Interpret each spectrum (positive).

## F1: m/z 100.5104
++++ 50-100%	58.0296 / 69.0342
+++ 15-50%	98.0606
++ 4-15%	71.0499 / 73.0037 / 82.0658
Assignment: No confident match or formula. The spectrum may be mixed. RT 39 s. Energy setting: 55.

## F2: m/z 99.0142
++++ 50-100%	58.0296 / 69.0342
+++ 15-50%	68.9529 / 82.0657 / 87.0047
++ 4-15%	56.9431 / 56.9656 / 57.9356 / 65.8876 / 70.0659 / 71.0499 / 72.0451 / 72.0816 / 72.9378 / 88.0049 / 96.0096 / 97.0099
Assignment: No annotation. The spectrum may be mixed. RT 40 s. Energy setting: 55.

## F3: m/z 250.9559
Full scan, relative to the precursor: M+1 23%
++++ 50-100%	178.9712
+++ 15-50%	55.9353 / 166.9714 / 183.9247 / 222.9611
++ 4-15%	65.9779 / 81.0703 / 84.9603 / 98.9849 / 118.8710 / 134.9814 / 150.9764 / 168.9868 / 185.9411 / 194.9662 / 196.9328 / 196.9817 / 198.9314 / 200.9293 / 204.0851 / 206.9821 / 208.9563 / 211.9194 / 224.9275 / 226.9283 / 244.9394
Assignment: Likely inorganic or metal-containing ion. (p = 0.80). RT 40 s. Energy setting: 55.

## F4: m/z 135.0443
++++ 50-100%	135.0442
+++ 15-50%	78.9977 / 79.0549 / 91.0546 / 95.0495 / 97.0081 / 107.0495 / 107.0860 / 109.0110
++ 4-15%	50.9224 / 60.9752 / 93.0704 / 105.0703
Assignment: The ion is C8H7O2+. The spectrum may be mixed. RT 40 s. Energy setting: 55.

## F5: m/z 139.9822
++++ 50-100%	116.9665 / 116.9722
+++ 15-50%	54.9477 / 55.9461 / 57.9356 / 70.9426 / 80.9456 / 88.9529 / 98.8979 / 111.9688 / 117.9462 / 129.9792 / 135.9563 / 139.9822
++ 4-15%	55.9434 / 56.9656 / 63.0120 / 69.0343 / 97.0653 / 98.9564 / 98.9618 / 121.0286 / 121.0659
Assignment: Likely inorganic or metal-containing ion. (p = 0.80) The spectrum may be mixed. RT 40 s. Energy setting: 55.

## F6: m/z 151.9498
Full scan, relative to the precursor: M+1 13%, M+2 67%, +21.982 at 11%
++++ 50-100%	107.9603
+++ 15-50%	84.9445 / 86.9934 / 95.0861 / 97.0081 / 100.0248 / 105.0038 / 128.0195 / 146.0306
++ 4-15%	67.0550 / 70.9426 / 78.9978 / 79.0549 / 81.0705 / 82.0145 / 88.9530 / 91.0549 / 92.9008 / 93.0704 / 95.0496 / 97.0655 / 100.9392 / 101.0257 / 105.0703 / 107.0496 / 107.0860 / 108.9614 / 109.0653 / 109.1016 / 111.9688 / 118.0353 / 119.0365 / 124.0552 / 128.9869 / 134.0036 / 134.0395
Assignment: Losses from the precursor: CO2 to 107.9603. RT 40 s. Energy setting: 55.

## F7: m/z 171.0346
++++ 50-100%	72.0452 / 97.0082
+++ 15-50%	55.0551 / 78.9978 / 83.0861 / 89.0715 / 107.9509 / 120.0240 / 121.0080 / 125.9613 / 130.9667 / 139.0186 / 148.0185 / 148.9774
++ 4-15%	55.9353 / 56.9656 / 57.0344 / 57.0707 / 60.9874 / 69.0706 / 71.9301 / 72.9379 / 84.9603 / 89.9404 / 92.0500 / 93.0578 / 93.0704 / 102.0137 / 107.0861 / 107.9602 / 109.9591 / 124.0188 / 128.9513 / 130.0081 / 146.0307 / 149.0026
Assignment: Small ions: 93.0704 C7H9+, 92.0500 C6H6N+. The spectrum may be mixed. RT 41 s. Energy setting: 55.

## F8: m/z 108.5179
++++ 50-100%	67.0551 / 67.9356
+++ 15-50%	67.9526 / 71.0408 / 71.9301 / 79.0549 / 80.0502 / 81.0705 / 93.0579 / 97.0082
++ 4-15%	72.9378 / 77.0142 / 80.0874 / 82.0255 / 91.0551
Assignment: No confident match or formula. The spectrum may be mixed. RT 41 s. Energy setting: 55.

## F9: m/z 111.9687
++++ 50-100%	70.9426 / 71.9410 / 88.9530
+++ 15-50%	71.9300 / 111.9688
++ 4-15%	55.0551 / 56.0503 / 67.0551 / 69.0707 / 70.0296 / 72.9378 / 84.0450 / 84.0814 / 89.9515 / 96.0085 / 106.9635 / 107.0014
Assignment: Reads as nickel adduct ion (NiC3H4N+). (p = 0.62). RT 41 s. Energy setting: 55.

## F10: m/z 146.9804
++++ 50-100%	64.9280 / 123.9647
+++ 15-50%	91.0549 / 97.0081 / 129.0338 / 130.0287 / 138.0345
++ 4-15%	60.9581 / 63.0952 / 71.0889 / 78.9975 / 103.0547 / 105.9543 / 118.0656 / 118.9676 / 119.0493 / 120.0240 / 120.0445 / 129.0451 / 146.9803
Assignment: Likely inorganic or metal-containing ion. (p = 0.80) The spectrum may be mixed. RT 41 s. Energy setting: 55.

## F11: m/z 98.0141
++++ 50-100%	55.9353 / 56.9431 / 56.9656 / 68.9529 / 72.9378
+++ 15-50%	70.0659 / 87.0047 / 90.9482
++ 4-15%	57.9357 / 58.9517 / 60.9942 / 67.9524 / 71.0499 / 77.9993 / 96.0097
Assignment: Likely inorganic or metal-containing ion. (p = 0.80) The spectrum may be mixed. RT 41 s. Energy setting: 55.

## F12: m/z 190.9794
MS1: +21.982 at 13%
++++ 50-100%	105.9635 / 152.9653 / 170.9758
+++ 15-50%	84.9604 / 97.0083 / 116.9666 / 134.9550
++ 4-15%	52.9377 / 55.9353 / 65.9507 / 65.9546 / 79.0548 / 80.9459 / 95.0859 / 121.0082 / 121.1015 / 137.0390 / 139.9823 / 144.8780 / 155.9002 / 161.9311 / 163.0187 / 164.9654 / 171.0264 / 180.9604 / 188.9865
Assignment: Likely inorganic or metal-containing ion. (p = 0.80). RT 42 s. Energy setting: 55.

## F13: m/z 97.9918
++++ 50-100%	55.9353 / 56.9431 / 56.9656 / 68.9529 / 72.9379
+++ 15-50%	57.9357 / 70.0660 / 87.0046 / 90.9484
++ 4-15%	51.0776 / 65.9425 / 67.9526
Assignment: Likely inorganic or metal-containing ion. (p = 0.80) The spectrum may be mixed. RT 42 s. Energy setting: 55.

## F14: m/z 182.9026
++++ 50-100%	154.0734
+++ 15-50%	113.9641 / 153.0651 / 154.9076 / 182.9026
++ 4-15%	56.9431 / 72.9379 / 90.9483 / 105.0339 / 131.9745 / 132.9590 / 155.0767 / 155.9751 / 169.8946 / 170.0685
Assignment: Likely inorganic or metal-containing ion. (p = 0.80) The spectrum may be mixed. RT 43 s. Energy setting: 55.

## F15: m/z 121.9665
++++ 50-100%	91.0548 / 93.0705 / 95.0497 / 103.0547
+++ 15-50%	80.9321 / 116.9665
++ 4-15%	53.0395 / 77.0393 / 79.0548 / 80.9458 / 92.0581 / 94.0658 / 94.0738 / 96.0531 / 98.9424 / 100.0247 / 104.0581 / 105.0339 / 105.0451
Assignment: Not annotated. The spectrum may be mixed. RT 43 s. Energy setting: 55.

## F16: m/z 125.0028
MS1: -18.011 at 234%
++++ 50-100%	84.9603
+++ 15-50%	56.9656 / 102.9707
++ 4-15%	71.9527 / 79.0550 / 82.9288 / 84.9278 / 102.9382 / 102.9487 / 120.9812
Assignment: Likely inorganic or metal-containing ion. (p = 0.80). RT 43 s. Energy setting: 55.

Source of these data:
Source: Bacteroides thetaiotaomicron
Instrument: Thermo Q-Exactive HF
Preparation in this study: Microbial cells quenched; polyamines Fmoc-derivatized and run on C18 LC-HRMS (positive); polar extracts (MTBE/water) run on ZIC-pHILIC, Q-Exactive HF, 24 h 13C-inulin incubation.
Treatment: 13C-labelled inulin tracer
Time: 24 h
Method: Fmoc-derivatization-LC-HRMS
Material: microbial cells
Strain: ATCC 29148
Data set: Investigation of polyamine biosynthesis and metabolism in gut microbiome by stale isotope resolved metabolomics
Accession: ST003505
